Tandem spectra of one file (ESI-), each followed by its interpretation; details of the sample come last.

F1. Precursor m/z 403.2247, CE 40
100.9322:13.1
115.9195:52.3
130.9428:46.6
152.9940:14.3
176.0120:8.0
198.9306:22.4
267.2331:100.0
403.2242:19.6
Tentative composition C20H36O6P-. The spectrum may be mixed. Observed at 9.9 min.

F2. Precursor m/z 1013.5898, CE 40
78.9578:85.3 "O3P-"
152.9947:100.0
218.2585:11.7
227.2024:4.7 "C14H27O2-"
255.2319:20.0 "C16H31O2-"
267.2317:25.6 "C17H31O2-"
520.2682:5.6
548.3012:12.7
560.3019:9.9
1013.5806:30.8 "C48H91N2O16P2- (precursor)"
Likely formula C24H46NO8P ([2M-H]-, ion C48H91N2O16P2-). Likely class: Glycerophospholipids. This ion alone may not settle the call. Observed at 9.9 min.

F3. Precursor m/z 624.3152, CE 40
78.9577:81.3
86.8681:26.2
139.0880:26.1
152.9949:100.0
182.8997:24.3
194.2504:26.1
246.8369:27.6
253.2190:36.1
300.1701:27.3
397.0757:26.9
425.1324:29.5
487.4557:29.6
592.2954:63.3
Composition C28H51NO12P-; not identified further. This ion alone may not settle the call. Observed at 9.9 min.

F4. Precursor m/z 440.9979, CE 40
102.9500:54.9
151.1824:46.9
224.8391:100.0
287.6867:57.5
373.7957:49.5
Reads as inorganic or metal-containing ion. The spectrum may be mixed. Observed at 9.9 min.

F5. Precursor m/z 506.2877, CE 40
78.9578:7.5 "O3P-"
152.9947:7.2 "C3H6O5P-"
267.2329:100.0 "C17H31O2-"
295.2640:13.0 "C19H35O2-"
506.2870:33.4 "C24H45NO8P- (precursor)"
Likely formula C24H46NO8P ([M-H]-, ion C24H45NO8P-). Likely class: Glycerophospholipids. Observed at 9.9 min.
Chance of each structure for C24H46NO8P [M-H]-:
CCCCCCCC=CCCCCCCCC(=O)OCC(O)COP(=O)(O)OCCNC(C)=O, p=30%
CCCCCCCC=CCCCCCCCC(=O)NCCOP(=O)(O)OCC(O)COC(C)=O, p=3%
not listed, p=67%

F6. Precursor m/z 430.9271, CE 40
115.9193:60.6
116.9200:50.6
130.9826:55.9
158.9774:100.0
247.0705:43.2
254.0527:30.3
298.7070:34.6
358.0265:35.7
Reads as inorganic or metal-containing ion. The spectrum may be mixed. Observed at 9.9 min.

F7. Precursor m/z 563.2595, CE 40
78.9578:15.8 "O3P-"
112.9845:5.6 "C2H2NaO4-"
152.9947:31.1
219.2601:9.1
267.2328:100.0 "C17H31O2-"
290.9483:4.0
495.2723:87.3
Probably LPG 17:1, C23H45O9P, as [M-H+HCOONa]-. This ion alone may not settle the call. Observed at 9.9 min.

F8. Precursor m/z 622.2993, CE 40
61.0086:13.1
78.9577:66.2 "O3P-"
122.9508:11.5
152.9948:100.0 "C3H6O5P-"
196.0373:15.0 "C5H11NO5P-"
224.8365:14.8
224.8590:14.4
238.1640:12.9 "C10H24NO5-"
267.2323:87.8 "C17H31O2-"
455.0115:15.0
576.2632:19.5
Tentative composition C28H49NO12P-. The spectrum may be mixed. Observed at 9.9 min.

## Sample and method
Organism: Edwardsiella tarda
MS platform: Agilent 6470A
Preparation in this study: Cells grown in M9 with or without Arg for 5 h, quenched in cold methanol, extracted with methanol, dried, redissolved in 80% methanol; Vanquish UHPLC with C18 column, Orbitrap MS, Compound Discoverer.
Run details: time: 5 h; medium: M9 minimal medium; strain: ATCC 15947; material: Bacterial cells; treatment: exogenous L-arginine
Data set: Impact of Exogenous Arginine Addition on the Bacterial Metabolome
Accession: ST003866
